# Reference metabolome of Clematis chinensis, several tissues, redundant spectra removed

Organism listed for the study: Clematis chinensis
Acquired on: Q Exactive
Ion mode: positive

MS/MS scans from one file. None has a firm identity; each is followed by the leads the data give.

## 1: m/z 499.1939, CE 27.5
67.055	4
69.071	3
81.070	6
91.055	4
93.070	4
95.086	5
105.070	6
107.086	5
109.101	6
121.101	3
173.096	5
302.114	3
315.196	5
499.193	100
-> Ion formula probably C25H32NaO9+. Confidence 0.80.
Peak assignments: m/z 499.193 precursor | m/z 315.196 C20H27O3+ (C5H5NaO6 lost) | m/z 302.114 C15H19NaO5+• | m/z 173.096 C12H13O+ | m/z 121.101 C9H13+ | m/z 109.101 C8H13+ | m/z 107.086 C8H11+ | m/z 105.070 C8H9+ | m/z 95.086 C7H11+ | m/z 93.070 C7H9+ | m/z 91.055 C7H7+ | m/z 81.070 C6H9+ | m/z 69.071 C5H9+ | m/z 67.055 C5H7+

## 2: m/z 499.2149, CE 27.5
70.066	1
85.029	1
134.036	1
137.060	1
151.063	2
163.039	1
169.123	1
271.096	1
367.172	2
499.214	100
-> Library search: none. No confident formula. Losses from the precursor: C5H8O4 to 367.172. By mass alone: 169.123 C10H17O2+, 85.029 C4H5O2+, 70.066 C4H8N+.

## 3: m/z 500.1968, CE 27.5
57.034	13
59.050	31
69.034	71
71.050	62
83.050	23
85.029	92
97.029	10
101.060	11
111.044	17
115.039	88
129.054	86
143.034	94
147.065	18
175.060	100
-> Ion formula probably C19H34NO14+. Confidence 0.83.
Peak assignments: m/z 175.060 C7H11O5+ | m/z 147.065 C6H11O4+ | m/z 143.034 C6H7O4+ | m/z 129.054 C6H9O3+ | m/z 115.039 C5H7O3+ | m/z 111.044 C6H7O2+ | m/z 101.060 C5H9O2+ | m/z 97.029 C5H5O2+ | m/z 85.029 C4H5O2+ | m/z 83.050 C5H7O+ | m/z 71.050 C4H7O+ | m/z 69.034 C4H5O+ | m/z 59.050 C3H7O+ | m/z 57.034 C3H5O+

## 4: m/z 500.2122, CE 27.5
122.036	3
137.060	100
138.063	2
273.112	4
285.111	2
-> [M+NH4]+ of C23H30O11; a weak lead is COc1cc(C(CO)C(O)c2ccc(OC3OC(CO)C(O)C(O)C3O)c(OC)c2)ccc1O or something close to it. Confidence 0.51.
Peak assignments: m/z 137.060 C8H9O2+
Chance of each structure for C23H30O11 [M+NH4]+: Hovetrichoside A, COc1cc(C(CO)C(OC2OC(CO)C(O)C(O)C2O)c2ccc(O)c(OC)c2)ccc1O: 0.12 | COc1cc(C(CO)C(O)c2ccc(OC3OC(CO)C(O)C(O)C3O)c(OC)c2)ccc1O: 0.11 | not listed: 0.77

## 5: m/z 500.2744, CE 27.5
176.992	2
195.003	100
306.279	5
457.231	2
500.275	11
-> Likely formula C23H44NO7P ([M+Na]+, ion C23H44NNaO7P+). Likely class: Glycerophospholipids. Confidence 0.99.
Peak assignments: m/z 500.275 precursor | m/z 306.279 C20H36NO+ (C3H8NaO6P lost) | m/z 195.003 C3H9NaO6P+
Chance of each structure for C23H44NO7P [M+Na]+: GP-NAE 18:2, CCCCCC=CCC=CCCCCCCCC(=O)NCCOP(=O)(O)OCC(O)CO: 0.24 | not listed: 0.76

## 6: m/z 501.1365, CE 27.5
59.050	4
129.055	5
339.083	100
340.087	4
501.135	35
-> Ion formula probably C23H26NaO11+. Confidence 0.74.
Peak assignments: m/z 501.135 precursor | m/z 339.083 C17H16NaO6+ (C6H10O5 lost) | m/z 129.055 C6H9O3+ | m/z 59.050 C3H7O+
Chance of each structure for C23H26O11 [M+Na]+: CC(=O)Oc1c(OC2OC(CO)C(O)C(O)C2O)cc2cc3c(c(O)c2c1C)C(=O)CC(O)C3: 0.12 | not listed: 0.88

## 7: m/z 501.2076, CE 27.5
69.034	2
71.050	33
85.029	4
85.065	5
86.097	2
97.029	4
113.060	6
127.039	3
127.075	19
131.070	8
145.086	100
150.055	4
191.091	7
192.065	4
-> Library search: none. No confident formula. By mass alone: 127.075 C7H11O2+, 113.060 C6H9O2+, 85.065 C5H9O+, 71.050 C4H7O+.

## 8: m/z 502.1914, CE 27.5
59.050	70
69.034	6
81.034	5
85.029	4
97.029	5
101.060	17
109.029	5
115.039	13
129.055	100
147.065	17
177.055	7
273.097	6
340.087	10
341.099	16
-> Ion formula probably C22H32NO12+. Confidence 0.67.
Peak assignments: m/z 340.087 C11H18NO11+ (C11H14O lost) | m/z 273.097 C12H17O7+ | m/z 177.055 C10H9O3+ | m/z 147.065 C6H11O4+ | m/z 129.055 C6H9O3+ | m/z 115.039 C5H7O3+ | m/z 109.029 C6H5O2+ | m/z 101.060 C5H9O2+ | m/z 97.029 C5H5O2+ | m/z 85.029 C4H5O2+ | m/z 81.034 C5H5O+ | m/z 69.034 C4H5O+ | m/z 59.050 C3H7O+

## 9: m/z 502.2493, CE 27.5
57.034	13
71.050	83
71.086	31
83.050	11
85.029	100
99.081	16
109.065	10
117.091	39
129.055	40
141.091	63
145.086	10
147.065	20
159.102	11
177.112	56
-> Likely formula C20H36O13 ([M+NH4]+, ion C20H40NO13+). Confidence 0.79.
Peak assignments: m/z 177.112 C8H17O4+ | m/z 159.102 C8H15O3+ | m/z 147.065 C6H11O4+ | m/z 145.086 C7H13O3+ | m/z 141.091 C8H13O2+ | m/z 129.055 C6H9O3+ | m/z 117.091 C6H13O2+ | m/z 109.065 C7H9O+ | m/z 99.081 C6H11O+ | m/z 85.029 C4H5O2+ | m/z 83.050 C5H7O+ | m/z 71.086 C5H11+ | m/z 71.050 C4H7O+ | m/z 57.034 C3H5O+
Chance of each structure for C20H36O13 [M+NH4]+: CC1OC(CO)C(OC2OC(CO)C(O)C(O)C2O)C(OC2OC(C)C(O)C(O)C2O)C1C: 0.14 | CC1OC(OC2C(C)OC(CO)C(O)C2OC2OC(CO)C(O)C(O)C2C)C(O)C(O)C1O: 0.10 | CC1OC(CO)C(OC2OC(C)C(O)C(O)C2O)C(OC2OC(CO)C(O)C(O)C2O)C1C: 0.09 | not listed: 0.67

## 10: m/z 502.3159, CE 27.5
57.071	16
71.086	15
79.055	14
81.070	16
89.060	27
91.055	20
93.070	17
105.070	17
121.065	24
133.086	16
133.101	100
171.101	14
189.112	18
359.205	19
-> [M+NH4]+ of C29H40O6; a weak lead is CCCc1ccc(C2OC(C(O)CO)C3OC(c4ccc(CCC)cc4)OC(CCC)C3O2)cc1 or something close to it. Confidence 0.57.
Peak assignments: m/z 189.112 C9H17O4+ | m/z 171.101 C9H15O3+ | m/z 133.101 C10H13+ | m/z 121.065 C8H9O+ | m/z 105.070 C8H9+ | m/z 93.070 C7H9+ | m/z 91.055 C7H7+ | m/z 81.070 C6H9+ | m/z 79.055 C6H7+ | m/z 71.086 C5H11+ | m/z 57.071 C4H9+
Chance of each structure for C29H40O6 [M+NH4]+: CCCc1ccc(C2OC(C(O)CO)C3OC(c4ccc(CCC)cc4)OC(CCC)C3O2)cc1: 0.23 | not listed: 0.77

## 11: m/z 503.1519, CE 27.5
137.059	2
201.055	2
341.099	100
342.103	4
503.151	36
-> Ion formula probably C23H28NaO11+. Confidence 0.72.
Peak assignments: m/z 503.151 precursor | m/z 341.099 C17H18NaO6+ (C6H10O5 lost)

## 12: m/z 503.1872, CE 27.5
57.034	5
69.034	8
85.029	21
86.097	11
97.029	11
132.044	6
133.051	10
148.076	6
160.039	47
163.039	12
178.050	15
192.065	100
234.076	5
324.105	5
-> Ion formula probably C21H31N2O12+. Confidence 0.72.
Peak assignments: m/z 234.076 C12H12NO4+ | m/z 192.065 C10H10NO3+ | m/z 178.050 C9H8NO3+ | m/z 163.039 C9H7O3+ | m/z 160.039 C9H6NO2+ | m/z 148.076 C9H10NO+ | m/z 132.044 C8H6NO+ | m/z 97.029 C5H5O2+ | m/z 86.097 C5H12N+ | m/z 85.029 C4H5O2+ | m/z 69.034 C4H5O+ | m/z 57.034 C3H5O+

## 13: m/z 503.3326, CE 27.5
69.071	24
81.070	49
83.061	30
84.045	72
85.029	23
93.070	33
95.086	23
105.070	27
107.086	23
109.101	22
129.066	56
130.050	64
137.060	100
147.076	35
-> Ion formula probably C25H47N2O8+. Confidence 0.50.
Peak assignments: m/z 147.076 C5H11N2O3+ | m/z 137.060 C8H9O2+ | m/z 130.050 C5H8NO3+ | m/z 129.066 C5H9N2O2+ | m/z 109.101 C8H13+ | m/z 107.086 C8H11+ | m/z 105.070 C8H9+ | m/z 95.086 C7H11+ | m/z 93.070 C7H9+ | m/z 85.029 C4H5O2+ | m/z 84.045 C4H6NO+ | m/z 83.061 C4H7N2+ | m/z 81.070 C6H9+ | m/z 69.071 C5H9+

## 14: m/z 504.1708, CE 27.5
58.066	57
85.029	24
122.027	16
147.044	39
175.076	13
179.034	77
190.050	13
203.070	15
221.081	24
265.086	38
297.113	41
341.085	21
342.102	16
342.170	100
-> Ion formula probably C21H30NO13+. Confidence 0.57.
Peak assignments: m/z 297.113 C18H17O4+ | m/z 265.086 C17H13O3+ | m/z 221.081 C12H13O4+ | m/z 203.070 C12H11O3+ | m/z 190.050 C10H8NO3+ | m/z 179.034 C9H7O4+ | m/z 175.076 C11H11O2+ | m/z 147.044 C9H7O2+ | m/z 85.029 C4H5O2+

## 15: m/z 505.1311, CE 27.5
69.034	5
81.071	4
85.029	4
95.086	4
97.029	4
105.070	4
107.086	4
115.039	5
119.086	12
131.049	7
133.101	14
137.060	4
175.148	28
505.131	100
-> Ion formula probably C22H26NaO12+. Confidence 0.57.
Peak assignments: m/z 505.131 precursor | m/z 175.148 C13H19+ | m/z 137.060 C8H9O2+ | m/z 133.101 C10H13+ | m/z 131.049 C9H7O+ | m/z 119.086 C9H11+ | m/z 115.039 C5H7O3+ | m/z 107.086 C8H11+ | m/z 105.070 C8H9+ | m/z 97.029 C5H5O2+ | m/z 95.086 C7H11+ | m/z 85.029 C4H5O2+ | m/z 81.071 C6H9+ | m/z 69.034 C4H5O+

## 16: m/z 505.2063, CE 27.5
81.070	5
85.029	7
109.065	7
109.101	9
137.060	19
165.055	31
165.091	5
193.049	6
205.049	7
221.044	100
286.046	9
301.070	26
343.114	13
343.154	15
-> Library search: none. Tentative formulas, best first: C26H33O10+ (score 0.82, explains 91%). If C26H33O10+: assigned ions: 343.154 C20H23O5+, 301.070 C16H13O6+, 221.044 C11H9O5+, 205.049 C11H9O4+, 193.049 C10H9O4+, 165.091 C10H13O2+, 165.055 C9H9O3+, 137.060 C8H9O2+, 109.101 C8H13+, 109.065 C7H9O+, 85.029 C4H5O2+, 81.070 C6H9+. Losses from the precursor: C6H10O5 to 343.154.

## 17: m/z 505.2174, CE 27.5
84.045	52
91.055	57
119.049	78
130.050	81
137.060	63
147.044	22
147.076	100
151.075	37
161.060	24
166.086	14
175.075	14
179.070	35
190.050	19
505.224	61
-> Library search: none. Tentative formulas, best first: C25H33N2O9+ (score 0.35, explains 100%). By mass alone: 147.076 C5H11N2O3+, 130.050 C5H8NO3+, 91.055 C7H7+, 84.045 C4H6NO+.

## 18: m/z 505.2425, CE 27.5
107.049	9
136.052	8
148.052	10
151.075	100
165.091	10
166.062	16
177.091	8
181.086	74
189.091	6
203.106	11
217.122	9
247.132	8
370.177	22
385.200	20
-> Tentatively COc1ccc(CC(COC(C)=O)C(COC(C)=O)Cc2cc(OC)c(OC)c(OC)c2)cc1OC (C27H36O9, [M+H]+). Confidence 0.60.
Peak assignments: m/z 385.200 C23H29O5+ (C4H8O4 lost) | m/z 370.177 C22H26O5+• | m/z 247.132 C15H19O3+ | m/z 217.122 C14H17O2+ | m/z 203.106 C13H15O2+ | m/z 189.091 C12H13O2+ | m/z 181.086 C10H13O3+ | m/z 177.091 C11H13O2+ | m/z 166.062 C9H10O3+• | m/z 165.091 C10H13O2+ | m/z 151.075 C9H11O2+ | m/z 107.049 C7H7O+
Chance of each structure for C27H36O9 [M+H]+: COc1ccc(CC(COC(C)=O)C(COC(C)=O)Cc2cc(OC)c(OC)c(OC)c2)cc1OC: 0.60 | not listed: 0.40

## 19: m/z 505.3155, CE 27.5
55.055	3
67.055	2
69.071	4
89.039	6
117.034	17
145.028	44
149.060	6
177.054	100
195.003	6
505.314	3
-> Ion formula probably C29H45O7+. Confidence 0.54.
Peak assignments: m/z 505.314 precursor | m/z 177.054 C10H9O3+ | m/z 149.060 C9H9O2+ | m/z 145.028 C9H5O2+ | m/z 117.034 C8H5O+ | m/z 89.039 C7H5+
Chance of each structure: COc1cc(C=CC(=O)OCCCCCCCCCCCCCCC2C(=O)OC(C)C2O)ccc1O as [M+H]+ (in silico): 0.06 | COc1cc(C=CC(=O)OCCCCCCCCCCCCCCCC(=O)OC(CO)CO)ccc1O as [M+H-H2O]+: 0.06 | not listed: 0.88

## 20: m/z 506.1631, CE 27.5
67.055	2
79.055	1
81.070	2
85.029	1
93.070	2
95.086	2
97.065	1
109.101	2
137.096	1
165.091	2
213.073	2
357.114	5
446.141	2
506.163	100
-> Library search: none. Tentative formulas, best first: C22H29NNaO11+ (score 0.32, explains 100%); C28H28NO6S+ (score 0.24, explains 100%). Losses from the precursor: C2H4O2 to 446.141. By mass alone: 109.101 C8H13+, 97.065 C6H9O+, 95.086 C7H11+, 93.070 C7H9+, 85.029 C4H5O2+, 81.070 C6H9+, 79.055 C6H7+, 67.055 C5H7+.

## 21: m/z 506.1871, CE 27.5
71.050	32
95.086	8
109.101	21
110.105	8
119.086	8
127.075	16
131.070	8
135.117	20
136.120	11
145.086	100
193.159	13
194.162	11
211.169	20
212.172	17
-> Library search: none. No confident formula. By mass alone: 135.117 C10H15+, 127.075 C7H11O2+, 119.086 C9H11+, 109.101 C8H13+, 95.086 C7H11+, 71.050 C4H7O+.

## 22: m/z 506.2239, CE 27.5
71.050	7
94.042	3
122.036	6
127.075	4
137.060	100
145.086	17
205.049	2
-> Ion formula probably C22H36NO12+. Confidence 0.53.
Peak assignments: m/z 145.086 C7H13O3+ | m/z 137.060 C8H9O2+ | m/z 71.050 C4H7O+

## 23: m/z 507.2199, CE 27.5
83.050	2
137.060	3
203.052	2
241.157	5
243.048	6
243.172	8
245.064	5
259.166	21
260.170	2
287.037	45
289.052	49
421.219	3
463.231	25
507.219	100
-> Likely formula C24H36O10 ([M+Na]+, ion C24H36NaO10+). Confidence 0.84.
Peak assignments: m/z 507.219 precursor | m/z 463.231 C23H36NaO8+ (CO2 lost) | m/z 421.219 C21H34NaO7+ (C3H2O3 lost) | m/z 289.052 C9H14NaO9+ | m/z 287.037 C9H12NaO9+ | m/z 259.166 C15H24NaO2+ | m/z 245.064 C8H14NaO7+ | m/z 243.172 C15H24NaO+ | m/z 243.048 C8H12NaO7+ | m/z 241.157 C15H22NaO+ | m/z 203.052 C6H12NaO6+ | m/z 137.060 C8H9O2+

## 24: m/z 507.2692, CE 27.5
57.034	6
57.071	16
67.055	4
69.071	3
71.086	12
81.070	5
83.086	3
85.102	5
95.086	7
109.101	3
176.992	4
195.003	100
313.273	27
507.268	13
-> Probably LPG 16:0, C22H45O9P, as [M+Na]+. Confidence 0.87.
Peak assignments: m/z 507.268 precursor | m/z 313.273 C19H37O3+ (C3H8NaO6P lost) | m/z 195.003 C3H9NaO6P+ | m/z 176.992 C3H7NaO5P+ | m/z 95.086 C7H11+ | m/z 85.102 C6H13+ | m/z 81.070 C6H9+ | m/z 71.086 C5H11+ | m/z 57.071 C4H9+ | m/z 57.034 C3H5O+

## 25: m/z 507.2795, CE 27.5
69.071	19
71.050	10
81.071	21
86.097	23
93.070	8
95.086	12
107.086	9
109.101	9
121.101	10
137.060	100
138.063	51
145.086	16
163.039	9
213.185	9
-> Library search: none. No confident formula. By mass alone: 121.101 C9H13+, 109.101 C8H13+, 107.086 C8H11+, 95.086 C7H11+, 93.070 C7H9+, 86.097 C5H12N+, 81.071 C6H9+, 71.050 C4H7O+, 69.071 C5H9+.

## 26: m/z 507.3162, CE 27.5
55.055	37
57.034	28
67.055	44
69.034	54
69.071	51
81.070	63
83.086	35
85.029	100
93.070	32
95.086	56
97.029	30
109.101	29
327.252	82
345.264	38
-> Ion formula probably C25H47O10+. Confidence 0.77.
Peak assignments: m/z 345.264 C19H37O5+ (C6H10O5 lost) | m/z 327.252 C19H35O4+ (C6H12O6 lost) | m/z 109.101 C8H13+ | m/z 97.029 C5H5O2+ | m/z 95.086 C7H11+ | m/z 93.070 C7H9+ | m/z 85.029 C4H5O2+ | m/z 83.086 C6H11+ | m/z 81.070 C6H9+ | m/z 69.071 C5H9+ | m/z 69.034 C4H5O+ | m/z 67.055 C5H7+ | m/z 57.034 C3H5O+ | m/z 55.055 C4H7+

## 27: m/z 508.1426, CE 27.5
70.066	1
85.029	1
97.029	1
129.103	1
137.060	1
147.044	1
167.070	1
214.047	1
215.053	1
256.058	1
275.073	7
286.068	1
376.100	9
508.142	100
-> Ion formula probably C21H27NNaO12+. Confidence 0.79.
Peak assignments: m/z 508.142 precursor | m/z 376.100 C16H19NNaO8+ (C5H8O4 lost) | m/z 286.068 C13H13NNaO5+ | m/z 256.058 C12H11NNaO4+ | m/z 215.053 C7H12NaO6+ | m/z 214.047 C10H9NNaO3+ | m/z 167.070 C9H11O3+ | m/z 147.044 C9H7O2+ | m/z 137.060 C8H9O2+ | m/z 97.029 C5H5O2+ | m/z 85.029 C4H5O2+ | m/z 70.066 C4H8N+

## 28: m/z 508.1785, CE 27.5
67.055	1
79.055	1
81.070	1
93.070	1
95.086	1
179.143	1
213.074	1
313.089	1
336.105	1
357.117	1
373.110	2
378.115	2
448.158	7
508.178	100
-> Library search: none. Tentative formulas, best first: C28H30NO6S+ (score 0.60, explains 100%); C22H31NNaO11+ (score 0.30, explains 100%); C19H30N3O13+ (score 0.09, explains 100%). The first would be C28H29NO6S as [M+H]+. If C28H30NO6S+: fragments: 448.158 C26H26NO4S+, 378.115 C22H20NO3S+, 373.110 C20H21O5S+, 357.117 C20H21O4S+, 336.105 C20H18NO2S+, 313.089 C18H17O3S+, 213.074 C14H13S+, 179.143 C12H19O+, 95.086 C7H11+, 93.070 C7H9+, 81.070 C6H9+, 79.055 C6H7+, 67.055 C5H7+. Losses from the precursor: C2H4O2 to 448.158.

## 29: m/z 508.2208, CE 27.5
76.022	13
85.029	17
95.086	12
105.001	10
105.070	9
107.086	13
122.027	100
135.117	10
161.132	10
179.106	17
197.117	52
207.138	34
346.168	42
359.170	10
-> Likely formula C22H37NO10S ([M+H]+, ion C22H38NO10S+). Confidence 0.86.
Peak assignments: m/z 346.168 C16H28NO5S+ (C6H10O5 lost) | m/z 207.138 C13H19O2+ | m/z 197.117 C11H17O3+ | m/z 179.106 C11H15O2+ | m/z 161.132 C12H17+ | m/z 135.117 C10H15+ | m/z 122.027 C3H8NO2S+ | m/z 107.086 C8H11+ | m/z 105.070 C8H9+ | m/z 105.001 C3H5O2S+ | m/z 95.086 C7H11+ | m/z 85.029 C4H5O2+ | m/z 76.022 C2H6NS+
